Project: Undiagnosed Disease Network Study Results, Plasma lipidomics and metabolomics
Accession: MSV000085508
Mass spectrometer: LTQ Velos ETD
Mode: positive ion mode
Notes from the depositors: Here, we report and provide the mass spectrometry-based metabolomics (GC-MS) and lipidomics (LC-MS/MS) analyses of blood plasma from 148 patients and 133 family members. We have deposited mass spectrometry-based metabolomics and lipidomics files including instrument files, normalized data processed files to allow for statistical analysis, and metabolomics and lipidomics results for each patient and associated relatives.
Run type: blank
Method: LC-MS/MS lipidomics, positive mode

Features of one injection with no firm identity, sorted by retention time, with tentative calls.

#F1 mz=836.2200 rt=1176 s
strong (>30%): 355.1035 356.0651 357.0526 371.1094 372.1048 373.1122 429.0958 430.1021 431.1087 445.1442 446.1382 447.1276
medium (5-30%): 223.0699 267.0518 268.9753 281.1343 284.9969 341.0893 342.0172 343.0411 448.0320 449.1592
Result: Likely siloxane background ion. This scan alone may not settle the call.

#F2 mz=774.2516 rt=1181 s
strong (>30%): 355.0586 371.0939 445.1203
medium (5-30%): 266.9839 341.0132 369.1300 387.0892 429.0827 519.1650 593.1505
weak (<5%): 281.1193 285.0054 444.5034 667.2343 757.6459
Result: Likely siloxane background ion. This scan alone may not settle the call.

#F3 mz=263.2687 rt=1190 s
strong (>30%): 132.1381 [C7H18NO+]
medium (5-30%): 104.9920
weak (<5%): 245.1528
Result: Best ion formula, uncertain: C14H35N2O2+.

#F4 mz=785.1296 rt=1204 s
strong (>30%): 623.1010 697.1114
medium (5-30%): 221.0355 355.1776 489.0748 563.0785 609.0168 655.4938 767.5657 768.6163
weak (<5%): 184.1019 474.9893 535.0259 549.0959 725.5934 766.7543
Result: Likely siloxane background ion. This scan alone may not settle the call.

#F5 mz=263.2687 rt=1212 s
strong (>30%): 132.1381 [C7H18NO+]
medium (5-30%): 104.9920
weak (<5%): 245.1531
Result: Best ion formula, uncertain: C14H35N2O2+.

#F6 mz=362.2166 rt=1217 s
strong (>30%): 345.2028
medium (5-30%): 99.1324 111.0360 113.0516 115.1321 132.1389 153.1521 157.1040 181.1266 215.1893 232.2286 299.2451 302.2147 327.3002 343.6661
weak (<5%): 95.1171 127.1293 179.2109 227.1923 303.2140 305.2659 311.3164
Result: Ion formula C17H32NO7+; adduct and structure open. This scan alone may not settle the call.

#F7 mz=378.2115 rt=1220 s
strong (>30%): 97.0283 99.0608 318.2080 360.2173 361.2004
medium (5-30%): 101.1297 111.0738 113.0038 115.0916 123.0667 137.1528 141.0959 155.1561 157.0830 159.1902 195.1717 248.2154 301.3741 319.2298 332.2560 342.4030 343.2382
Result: Best ion formula, uncertain: C17H32NO8+. This scan alone may not settle the call.

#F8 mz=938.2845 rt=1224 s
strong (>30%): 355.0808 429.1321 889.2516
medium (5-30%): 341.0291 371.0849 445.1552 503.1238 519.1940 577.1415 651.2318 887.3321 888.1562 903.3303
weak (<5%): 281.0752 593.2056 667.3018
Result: Likely siloxane background ion. This scan alone may not settle the call.

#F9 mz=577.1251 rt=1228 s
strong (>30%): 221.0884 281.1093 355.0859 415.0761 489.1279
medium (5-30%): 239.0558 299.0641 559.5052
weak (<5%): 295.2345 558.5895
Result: Likely siloxane background ion. This scan alone may not settle the call.

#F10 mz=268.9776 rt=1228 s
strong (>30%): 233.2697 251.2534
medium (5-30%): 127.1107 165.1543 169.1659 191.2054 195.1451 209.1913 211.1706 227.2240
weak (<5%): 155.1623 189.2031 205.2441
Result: Likely inorganic or metal-containing ion. This scan alone may not settle the call.

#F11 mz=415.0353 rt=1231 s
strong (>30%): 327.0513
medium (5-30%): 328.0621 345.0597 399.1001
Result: Likely inorganic or metal-containing ion. This scan alone may not settle the call.

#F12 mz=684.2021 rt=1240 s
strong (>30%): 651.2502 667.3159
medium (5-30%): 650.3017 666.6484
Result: Likely siloxane background ion. This scan alone may not settle the call.

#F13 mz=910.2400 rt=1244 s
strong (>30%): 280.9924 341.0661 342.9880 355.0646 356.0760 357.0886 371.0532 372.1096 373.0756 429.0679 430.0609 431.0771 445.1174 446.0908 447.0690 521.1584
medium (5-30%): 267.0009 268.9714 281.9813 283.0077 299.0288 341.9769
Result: Likely siloxane background ion. This scan alone may not settle the call.

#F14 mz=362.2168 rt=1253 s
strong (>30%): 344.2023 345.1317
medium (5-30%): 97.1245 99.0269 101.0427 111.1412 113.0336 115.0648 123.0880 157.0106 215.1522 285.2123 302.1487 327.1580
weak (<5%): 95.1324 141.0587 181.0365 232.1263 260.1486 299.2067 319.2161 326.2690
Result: Ion formula C17H32NO7+; adduct and structure open. This scan alone may not settle the call.

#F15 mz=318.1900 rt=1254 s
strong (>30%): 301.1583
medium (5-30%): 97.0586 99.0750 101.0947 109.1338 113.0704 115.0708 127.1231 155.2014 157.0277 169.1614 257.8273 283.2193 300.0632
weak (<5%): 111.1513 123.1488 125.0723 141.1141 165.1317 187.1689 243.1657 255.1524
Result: Ion formula C15H28NO6+; adduct and structure open. This scan alone may not settle the call. Much of the strong signal is not assigned to this ion.

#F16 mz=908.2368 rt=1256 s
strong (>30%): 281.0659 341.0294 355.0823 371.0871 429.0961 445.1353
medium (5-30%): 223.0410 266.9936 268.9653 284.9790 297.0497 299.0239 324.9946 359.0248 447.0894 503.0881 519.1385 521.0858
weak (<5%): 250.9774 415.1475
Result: Likely siloxane background ion. This scan alone may not settle the call.

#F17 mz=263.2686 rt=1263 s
strong (>30%): 132.1382 [C7H18NO+]
medium (5-30%): 104.9920
Result: Best ion formula, uncertain: C14H35N2O2+.

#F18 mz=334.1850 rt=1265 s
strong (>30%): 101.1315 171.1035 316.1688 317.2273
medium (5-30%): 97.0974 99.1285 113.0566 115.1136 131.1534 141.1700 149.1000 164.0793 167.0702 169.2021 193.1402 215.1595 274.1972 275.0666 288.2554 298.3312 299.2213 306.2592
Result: Fragments with one fitting formula: 131.1534 C7H19N2+, 101.1315 C7H17+.

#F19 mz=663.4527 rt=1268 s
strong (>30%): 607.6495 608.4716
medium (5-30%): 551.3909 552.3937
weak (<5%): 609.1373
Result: Ion formula C42H64O4P+; adduct and structure open. This scan alone may not settle the call. Much of the strong signal is not assigned to this ion.

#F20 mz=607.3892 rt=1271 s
strong (>30%): 495.2652 [C30H40O4P+]
medium (5-30%): 439.2025 [C26H32O4P+] 551.3282 [C34H48O4P+ (loss of C4H8)]
Result: C38H56O4P+; most likely C38H55O4P as [M+H]+. No structure assigned. Class: Organic phosphoric acids and derivatives.
Candidates for C38H55O4P [M+H]+, with the chance of each: CC(C)(C)c1ccc(OP(=O)(Oc2ccc(C(C)(C)C)cc2C(C)(C)C)Oc2ccc(C(C)(C)C)cc2C(C)(C)C)cc1 (in silico): 16%; (2-tert-butylphenyl) bis(2,4-ditert-butylphenyl) phosphate, CC(C)(C)c1ccc(OP(=O)(Oc2ccccc2C(C)(C)C)Oc2ccc(C(C)(C)C)cc2C(C)(C)C)c(C(C)(C)C)c1: 4%; other: 80%

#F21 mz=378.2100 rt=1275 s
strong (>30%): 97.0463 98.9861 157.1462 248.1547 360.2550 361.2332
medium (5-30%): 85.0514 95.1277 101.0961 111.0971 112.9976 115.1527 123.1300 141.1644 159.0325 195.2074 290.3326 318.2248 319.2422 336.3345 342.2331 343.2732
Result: Precursor loses HCl to 342.2331. Fragments with one fitting formula: 141.1644 C10H21+.

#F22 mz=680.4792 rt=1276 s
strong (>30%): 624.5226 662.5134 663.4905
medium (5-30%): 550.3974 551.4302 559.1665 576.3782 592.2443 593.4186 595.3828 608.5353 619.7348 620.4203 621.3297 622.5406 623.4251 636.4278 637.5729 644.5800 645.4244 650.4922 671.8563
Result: Best ion formula, uncertain: C42H67NO4P+. Another ion of the same compound would help confirm this.
